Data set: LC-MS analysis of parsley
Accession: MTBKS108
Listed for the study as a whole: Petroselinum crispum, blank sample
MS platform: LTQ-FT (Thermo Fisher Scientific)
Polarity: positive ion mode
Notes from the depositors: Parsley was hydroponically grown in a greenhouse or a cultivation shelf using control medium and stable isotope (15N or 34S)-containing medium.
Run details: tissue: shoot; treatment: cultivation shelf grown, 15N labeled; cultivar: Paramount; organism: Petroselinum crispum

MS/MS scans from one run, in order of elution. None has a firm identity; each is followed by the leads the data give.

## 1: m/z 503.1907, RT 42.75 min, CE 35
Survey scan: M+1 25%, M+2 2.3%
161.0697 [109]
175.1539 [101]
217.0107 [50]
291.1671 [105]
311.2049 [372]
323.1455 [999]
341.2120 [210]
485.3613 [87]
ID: No confident formula. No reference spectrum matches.

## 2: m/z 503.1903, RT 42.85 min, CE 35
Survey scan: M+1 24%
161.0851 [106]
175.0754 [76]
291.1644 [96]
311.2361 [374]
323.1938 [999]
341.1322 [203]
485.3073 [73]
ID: Formula candidates: C25H29F2N4O3S+ (90% of fragment height). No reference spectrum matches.

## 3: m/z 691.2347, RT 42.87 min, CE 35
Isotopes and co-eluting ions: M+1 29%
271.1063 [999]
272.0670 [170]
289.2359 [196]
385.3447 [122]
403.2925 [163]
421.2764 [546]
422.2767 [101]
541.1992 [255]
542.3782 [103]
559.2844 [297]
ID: Formula candidates: C24H43N4O17S+ (81% of fragment height). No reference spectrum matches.

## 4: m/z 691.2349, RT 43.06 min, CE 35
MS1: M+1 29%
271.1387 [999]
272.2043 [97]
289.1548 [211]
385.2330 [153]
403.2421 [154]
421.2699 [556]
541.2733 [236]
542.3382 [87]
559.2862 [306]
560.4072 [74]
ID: Formula candidates: C33H43N2O10S2+ (80% of fragment height). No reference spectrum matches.

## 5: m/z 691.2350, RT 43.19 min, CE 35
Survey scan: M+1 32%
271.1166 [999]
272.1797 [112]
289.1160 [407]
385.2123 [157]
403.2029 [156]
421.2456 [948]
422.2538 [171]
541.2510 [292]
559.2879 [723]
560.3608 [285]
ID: Formula candidates: C33H43N2O10S2+ (85% of fragment height). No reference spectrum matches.

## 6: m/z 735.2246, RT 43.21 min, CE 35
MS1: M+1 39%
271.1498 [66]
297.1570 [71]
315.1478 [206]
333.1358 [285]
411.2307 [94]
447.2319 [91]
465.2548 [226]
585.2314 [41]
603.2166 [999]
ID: Formula candidates: C33H39N2O17+ (87% of fragment height). Assuming C33H39N2O17+: fragment formulas: 603.2166 C29H35N2O12+, 411.2307 C29H31O2+, 271.1498 C9H23N2O7+. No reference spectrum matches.

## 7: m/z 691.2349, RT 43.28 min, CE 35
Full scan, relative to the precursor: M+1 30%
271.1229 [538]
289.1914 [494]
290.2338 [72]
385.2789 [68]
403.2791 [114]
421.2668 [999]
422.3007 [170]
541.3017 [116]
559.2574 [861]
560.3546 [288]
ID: Formula candidates: C33H43N2O10S2+ (88% of fragment height). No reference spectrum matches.

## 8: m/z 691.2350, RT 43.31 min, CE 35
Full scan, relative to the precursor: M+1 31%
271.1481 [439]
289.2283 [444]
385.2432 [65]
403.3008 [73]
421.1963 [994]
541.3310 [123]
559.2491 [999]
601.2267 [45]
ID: Formula candidates: C33H43N2O10S2+ (88% of fragment height). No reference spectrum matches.
